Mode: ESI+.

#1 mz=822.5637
822.5609[100] [precursor],
763.4840[21],
639.4952[16],
184.0739[3],
623.5042[3],
804.5562[2] [C44H80NNaO8P+ (loss of H2O)],
764.5867[1]
-> Ion formula probably C44H82NNaO9P+. Class: Glycerophospholipids. It comes off at 5.2 min.

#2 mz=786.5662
786.5704[100] [precursor],
768.5536[64] [C43H79NO8P+ (loss of H2O)],
184.0735[30] [C5H15NO4P+],
728.5209[24] [C40H75NO8P+ (loss of C3H6O)],
627.5334[6] [C41H71O4+],
601.5102[3]
-> Ion formula probably C43H81NO9P+. It comes off at 5.2 min.

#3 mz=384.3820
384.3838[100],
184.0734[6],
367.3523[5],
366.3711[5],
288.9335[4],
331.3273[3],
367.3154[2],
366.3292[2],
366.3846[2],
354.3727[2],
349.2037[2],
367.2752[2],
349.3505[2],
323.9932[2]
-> Precursor loses H2O to 366.3711, CH2O to 354.3727. No confident formula. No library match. It comes off at 5.4 min.

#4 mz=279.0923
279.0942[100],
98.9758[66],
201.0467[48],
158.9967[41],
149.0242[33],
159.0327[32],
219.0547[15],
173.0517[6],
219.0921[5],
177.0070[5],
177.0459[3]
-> Composition C18H16OP+; not identified further. Much of the strong signal is not assigned to this ion. It comes off at 5.1 min.

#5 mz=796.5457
796.5448[100] [precursor],
737.4728[16] [C41H70O9P+ (loss of C3H9N)],
613.4814[13],
184.0734[5] [C5H15NO4P+],
778.5426[3] [C44H77NO8P+ (loss of H2O)],
637.5186[2],
655.5046[2],
611.5061[2],
655.4744[1] [C37H68O7P+]
-> Ion formula probably C44H79NO9P+. It comes off at 5.1 min.

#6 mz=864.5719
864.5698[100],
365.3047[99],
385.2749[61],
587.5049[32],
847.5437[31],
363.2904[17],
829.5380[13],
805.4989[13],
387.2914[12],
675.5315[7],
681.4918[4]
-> Precursor loses NH3 to 847.5437, H2O + NH3 to 829.5380, C3H9N to 805.4989. No confident formula. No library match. It comes off at 5.2 min.

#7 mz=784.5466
784.5492[100] [precursor],
599.5032[32] [C39H67O4+],
766.5373[24] [C43H77NO8P+ (loss of H2O)],
625.5184[20],
184.0730[13] [C5H15NO4P+],
643.5265[5] [C41H72O3P+],
339.2891[3] [C21H39O3+],
726.5039[3] [C40H73NO8P+ (loss of C3H6O)],
313.2721[2]
-> Ion formula probably C43H79NO9P+. It comes off at 5.2 min.

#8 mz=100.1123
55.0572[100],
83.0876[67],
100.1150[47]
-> Composition C6H14N+; not identified further. It comes off at 5.1 min.

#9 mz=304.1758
113.0604[100] [C6H9O2+],
287.1477[23],
304.1767[16] [precursor],
69.0332[9] [C4H5O+],
262.9837[5]
-> [M+NH4]+ of C14H22O6; a weak lead is C=C(C)C(=O)OCCOCCOCCOC(=O)C(=C)C or something close to it. Class: Carboxylic acids and derivatives. It comes off at 5.2 min.
Chance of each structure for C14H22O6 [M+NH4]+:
  C=C(C)C(=O)OCCOCCOCCOC(=O)C(=C)C (47%)
  none of these (53%)

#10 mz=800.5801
800.5779[100] [precursor],
782.5679[43] [C44H81NO8P+ (loss of H2O)],
184.0731[21] [C5H15NO4P+],
641.5118[3]
-> A weak lead: PC 36:3;O, C44H82NO9P, [M+H]+. It comes off at 5.2 min.

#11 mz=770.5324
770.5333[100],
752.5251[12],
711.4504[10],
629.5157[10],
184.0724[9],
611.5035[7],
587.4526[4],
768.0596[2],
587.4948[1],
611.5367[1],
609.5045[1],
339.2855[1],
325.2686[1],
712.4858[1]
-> Precursor loses H2O to 752.5251, C2H8NO4P to 629.5157. No confident formula. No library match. It comes off at 5.2 min.

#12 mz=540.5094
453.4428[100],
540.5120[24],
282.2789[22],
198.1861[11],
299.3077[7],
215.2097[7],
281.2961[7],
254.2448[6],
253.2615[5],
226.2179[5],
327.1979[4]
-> Candidate ion formulas, none certain: C32H66N3O3+ (52% of fragment height). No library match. It comes off at 5.2 min.

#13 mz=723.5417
723.5399[100] [precursor],
664.4677[35] [C36H68NNaO6P+ (loss of C3H9N)],
540.4752[24] [C34H63NNaO2+]
-> A weak lead: SM 34:2;O2, C39H77N2O6P, [M+Na]+. It comes off at 5.4 min.

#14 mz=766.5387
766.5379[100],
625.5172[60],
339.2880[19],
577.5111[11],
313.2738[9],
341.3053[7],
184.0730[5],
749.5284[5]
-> Composition C43H77NO8P+; not identified further. It comes off at 5.4 min.

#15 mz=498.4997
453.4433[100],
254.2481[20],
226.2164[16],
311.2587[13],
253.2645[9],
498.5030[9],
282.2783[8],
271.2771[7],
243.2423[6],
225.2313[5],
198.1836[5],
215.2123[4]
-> Precursor loses C2H7N to 453.4433. Candidate ion formulas, none certain: C30H64N3O2+ (72% of fragment height). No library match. It comes off at 5.1 min.

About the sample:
Species: Homo sapiens
Strain: Huh-7
Method: positive mode QTOF
Material: cultured liver cells
Study: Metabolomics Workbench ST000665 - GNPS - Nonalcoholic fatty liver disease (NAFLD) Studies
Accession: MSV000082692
